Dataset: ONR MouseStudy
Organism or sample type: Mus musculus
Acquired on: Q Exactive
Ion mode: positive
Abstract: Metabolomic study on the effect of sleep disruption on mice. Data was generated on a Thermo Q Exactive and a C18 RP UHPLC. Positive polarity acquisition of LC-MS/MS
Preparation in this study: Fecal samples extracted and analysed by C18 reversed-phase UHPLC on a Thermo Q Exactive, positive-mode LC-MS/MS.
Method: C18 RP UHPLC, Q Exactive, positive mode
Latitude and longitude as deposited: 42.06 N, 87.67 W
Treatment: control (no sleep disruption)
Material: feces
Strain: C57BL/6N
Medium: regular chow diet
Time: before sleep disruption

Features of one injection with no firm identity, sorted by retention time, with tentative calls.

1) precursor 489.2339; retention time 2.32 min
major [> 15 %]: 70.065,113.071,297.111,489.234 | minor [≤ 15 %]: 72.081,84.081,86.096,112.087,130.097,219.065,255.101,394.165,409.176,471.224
Losses from the precursor: H2O to 471.224. Likely formula C24H32N4O7 ([M+H]+, ion C24H33N4O7+). This scan alone may not settle the call.

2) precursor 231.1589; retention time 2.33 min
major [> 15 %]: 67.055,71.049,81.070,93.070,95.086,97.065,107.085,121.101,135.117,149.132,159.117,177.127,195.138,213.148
Losses from the precursor: H2O to 213.148, 2 H2O to 195.138, 3 H2O to 177.127. Low-mass fragments fit 95.086 C7H11+, 81.070 C6H9+, 67.055 C5H7+. No confident formula. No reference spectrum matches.

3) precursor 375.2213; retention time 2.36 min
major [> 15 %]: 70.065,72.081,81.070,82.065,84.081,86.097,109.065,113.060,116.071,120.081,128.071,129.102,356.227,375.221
Low-mass fragments fit 116.071 C5H10NO2+, 86.097 C5H12N+, 84.081 C5H10N+. No confident formula. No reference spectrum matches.

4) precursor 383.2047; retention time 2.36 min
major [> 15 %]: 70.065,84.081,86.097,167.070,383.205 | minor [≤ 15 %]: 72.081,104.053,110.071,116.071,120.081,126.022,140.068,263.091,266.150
Low-mass fragments fit 86.097 C5H12N+, 84.081 C5H10N+, 70.065 C4H8N+. No confident formula. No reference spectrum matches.

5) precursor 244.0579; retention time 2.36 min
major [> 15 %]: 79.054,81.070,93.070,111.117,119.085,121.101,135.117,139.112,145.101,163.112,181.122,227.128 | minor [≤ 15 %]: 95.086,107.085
Composition C11H11NNaO4+; not identified further. Another ion of the same compound would help confirm this. Much of the strong signal is not assigned to this ion.

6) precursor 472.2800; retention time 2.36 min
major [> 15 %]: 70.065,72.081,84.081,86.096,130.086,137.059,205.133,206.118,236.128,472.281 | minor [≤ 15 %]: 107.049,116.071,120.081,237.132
Likely formula C26H37N3O5 ([M+H]+, ion C26H38N3O5+). Class: Phenols. This scan alone may not settle the call.
Candidates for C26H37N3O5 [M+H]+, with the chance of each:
- COc1cc(CCC(=O)NCCCN(CCCCN)C(=O)CCc2ccc(O)cc2)ccc1O (in silico): 11%
- COc1cc(CCC(=O)N(CCCCN)CCCNC(=O)CCc2ccc(O)cc2)ccc1O (in silico): 4%
- not listed: 85%

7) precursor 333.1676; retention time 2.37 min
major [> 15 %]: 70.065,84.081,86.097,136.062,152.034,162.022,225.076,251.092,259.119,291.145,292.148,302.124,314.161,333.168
Losses from the precursor: CH5N to 302.124. Low-mass fragments fit 86.097 C5H12N+, 84.081 C5H10N+, 70.065 C4H8N+. No confident formula. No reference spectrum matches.

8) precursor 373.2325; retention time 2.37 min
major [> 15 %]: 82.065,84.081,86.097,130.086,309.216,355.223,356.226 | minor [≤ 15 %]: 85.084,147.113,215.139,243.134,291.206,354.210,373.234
Losses from the precursor: H2O to 355.223, CH2O2 + H2O to 309.216. Ion formula probably C18H33N2O6+.

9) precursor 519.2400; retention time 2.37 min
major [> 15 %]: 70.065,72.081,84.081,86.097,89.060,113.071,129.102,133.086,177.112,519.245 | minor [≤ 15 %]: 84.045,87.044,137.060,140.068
Ion formula probably C20H35N6O10+. The call may need more than this one scan.

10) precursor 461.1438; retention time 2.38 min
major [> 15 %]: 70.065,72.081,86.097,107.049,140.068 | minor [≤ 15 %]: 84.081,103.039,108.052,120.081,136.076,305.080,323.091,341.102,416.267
Low-mass fragments fit 86.097 C5H12N+, 72.081 C4H10N+, 70.065 C4H8N+. No confident formula. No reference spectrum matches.

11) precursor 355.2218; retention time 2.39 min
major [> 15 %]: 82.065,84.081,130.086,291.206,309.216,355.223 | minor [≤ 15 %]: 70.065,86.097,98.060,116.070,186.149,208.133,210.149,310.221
Losses from the precursor: CH2O2 to 309.216, CH2O2 + H2O to 291.206. Ion formula probably C18H31N2O5+. This scan alone may not settle the call.

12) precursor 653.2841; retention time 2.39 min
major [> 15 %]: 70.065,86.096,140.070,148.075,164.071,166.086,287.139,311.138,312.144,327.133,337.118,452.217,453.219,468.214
Low-mass fragments fit 86.096 C5H12N+, 70.065 C4H8N+. Tentative formulas, best first: C38H41N2O8+ (score 0.14, explains 100%). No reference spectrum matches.

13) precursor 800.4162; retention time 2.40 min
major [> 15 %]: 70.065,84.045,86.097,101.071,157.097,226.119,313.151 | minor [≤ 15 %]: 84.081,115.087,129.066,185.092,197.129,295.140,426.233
Likely formula C34H57N9O13 ([M+H]+, ion C34H58N9O13+).

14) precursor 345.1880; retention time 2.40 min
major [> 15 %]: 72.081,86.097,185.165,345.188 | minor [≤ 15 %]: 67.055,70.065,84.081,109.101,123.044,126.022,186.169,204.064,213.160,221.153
Low-mass fragments fit 86.097 C5H12N+, 84.081 C5H10N+, 72.081 C4H10N+. No confident formula. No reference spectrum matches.

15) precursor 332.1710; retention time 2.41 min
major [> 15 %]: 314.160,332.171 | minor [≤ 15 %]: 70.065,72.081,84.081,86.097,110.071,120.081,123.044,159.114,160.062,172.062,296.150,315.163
Losses from the precursor: H2O to 314.160, 2 H2O to 296.150. Low-mass fragments fit 86.097 C5H12N+, 84.081 C5H10N+, 70.065 C4H8N+. No confident formula. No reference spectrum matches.
